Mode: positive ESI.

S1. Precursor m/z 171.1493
55.0549 <91> [C4H7+]
72.0451 <949> [C3H6NO+ loss of C6H13N]
83.0858 <259> [C6H11+ loss of C3H8N2O]
89.0714 <1000> [C3H9N2O+ loss of C6H10]
100.1122 <163> [C6H14N+ loss of C3H5NO]
171.1490 <841> [C9H19N2O+ (precursor)]
Call: Likely formula C9H18N2O ([M+H]+, ion C9H19N2O+). Estimated probability 0.90. Retention 8.0 min.
Structure candidates for C9H18N2O [M+H]+, most likely first: 3-Cyclohexyl-1,1-dimethylurea, CN(C)C(=O)NC1CCCCC1 (0.28); something else (0.72)

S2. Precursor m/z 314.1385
55.9131 <29>
74.9662 <29>
220.1851 <86>
220.2135 <121>
268.0964 <1000> [C16H14NO3+ loss of C2H6O]
286.1076 <332> [C16H16NO4+ loss of C2H4]
314.1407 <37> [C18H20NO4+ (precursor)]
Call: [M+H]+ of C18H19NO4; probably Coumarin 314, CCOC(=O)c1cc2cc3c4c(c2oc1=O)CCCN4CCC3 or a near isomer. Estimated probability 0.89. Retention 7.2 min.
Structure candidates for C18H19NO4 [M+H]+, most likely first: Coumarin 314, CCOC(=O)c1cc2cc3c4c(c2oc1=O)CCCN4CCC3 (0.40); something else (0.60)

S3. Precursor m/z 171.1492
55.0550 <96> [C4H7+]
72.0450 <876> [C3H6NO+ loss of C6H13N]
83.0860 <252> [C6H11+ loss of C3H8N2O]
89.0714 <1000> [C3H9N2O+ loss of C6H10]
99.0746 <61>
100.1126 <189> [C6H14N+ loss of C3H5NO]
119.9536 <52>
165.8935 <55>
171.1490 <901> [C9H19N2O+ (precursor)]
Call: Likely formula C9H18N2O ([M+H]+, ion C9H19N2O+). Estimated probability 0.89. Retention 7.4 min.
Structure candidates for C9H18N2O [M+H]+, most likely first: 3-Cyclohexyl-1,1-dimethylurea, CN(C)C(=O)NC1CCCCC1 (0.28); something else (0.72)

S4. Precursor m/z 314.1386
67.9962 <34>
100.0886 <40>
220.1897 <149>
220.2208 <106>
268.0966 <1000> [C16H14NO3+ loss of C2H6O]
286.1070 <313> [C16H16NO4+ loss of C2H4]
Call: [M+H]+ of C18H19NO4; probably Coumarin 314, CCOC(=O)c1cc2cc3c4c(c2oc1=O)CCCN4CCC3 or a near isomer. Estimated probability 0.89. Retention 7.1 min.
Structure candidates for C18H19NO4 [M+H]+, most likely first: Coumarin 314, CCOC(=O)c1cc2cc3c4c(c2oc1=O)CCCN4CCC3 (0.40); something else (0.60)

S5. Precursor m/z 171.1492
55.0548 <66> [C4H7+]
72.0449 <1000> [C3H6NO+ loss of C6H13N]
83.0858 <270> [C6H11+ loss of C3H8N2O]
89.0715 <968> [C3H9N2O+ loss of C6H10]
100.1124 <163> [C6H14N+ loss of C3H5NO]
171.1492 <880> [C9H19N2O+ (precursor)]
Call: Likely formula C9H18N2O ([M+H]+, ion C9H19N2O+). Estimated probability 0.90. Retention 7.8 min.
Structure candidates for C9H18N2O [M+H]+, most likely first: 3-Cyclohexyl-1,1-dimethylurea, CN(C)C(=O)NC1CCCCC1 (0.28); something else (0.72)

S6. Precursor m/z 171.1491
55.0550 <138> [C4H7+]
65.0601 <52>
72.0450 <899> [C3H6NO+ loss of C6H13N]
83.0859 <241> [C6H11+ loss of C3H8N2O]
88.8891 <53>
89.0714 <942> [C3H9N2O+ loss of C6H10]
100.1126 <264> [C6H14N+ loss of C3H5NO]
108.9330 <54>
171.1492 <1000> [C9H19N2O+ (precursor)]
Call: Likely formula C9H18N2O ([M+H]+, ion C9H19N2O+). Estimated probability 0.89. Retention 7.2 min.
Structure candidates for C9H18N2O [M+H]+, most likely first: 3-Cyclohexyl-1,1-dimethylurea, CN(C)C(=O)NC1CCCCC1 (0.27); something else (0.73)

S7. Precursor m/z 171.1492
54.9945 <48>
55.0548 <103> [C4H7+]
72.0450 <875> [C3H6NO+ loss of C6H13N]
83.0861 <222> [C6H11+ loss of C3H8N2O]
88.8735 <50>
89.0713 <1000> [C3H9N2O+ loss of C6H10]
100.1123 <162> [C6H14N+ loss of C3H5NO]
103.0358 <50>
120.9873 <53>
171.1491 <800> [C9H19N2O+ (precursor)]
Call: Likely formula C9H18N2O ([M+H]+, ion C9H19N2O+). Estimated probability 0.89. Retention 8.1 min.
Structure candidates for C9H18N2O [M+H]+, most likely first: 3-Cyclohexyl-1,1-dimethylurea, CN(C)C(=O)NC1CCCCC1 (0.28); something else (0.72)

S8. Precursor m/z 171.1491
55.0548 <153> [C4H7+]
72.0450 <851> [C3H6NO+ loss of C6H13N]
74.9862 <47>
83.0859 <320> [C6H11+ loss of C3H8N2O]
89.0714 <1000> [C3H9N2O+ loss of C6H10]
100.1123 <274> [C6H14N+ loss of C3H5NO]
171.1490 <991> [C9H19N2O+ (precursor)]
Call: Likely formula C9H18N2O ([M+H]+, ion C9H19N2O+). Estimated probability 0.89. Retention 7.1 min.
Structure candidates for C9H18N2O [M+H]+, most likely first: 3-Cyclohexyl-1,1-dimethylurea, CN(C)C(=O)NC1CCCCC1 (0.28); something else (0.72)

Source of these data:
Mass spectrometer: Q Exactive HF
Method: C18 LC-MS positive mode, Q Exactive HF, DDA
Run type: pooled QC
Dataset: Botrytis-Bacillus - Interaction
Tags: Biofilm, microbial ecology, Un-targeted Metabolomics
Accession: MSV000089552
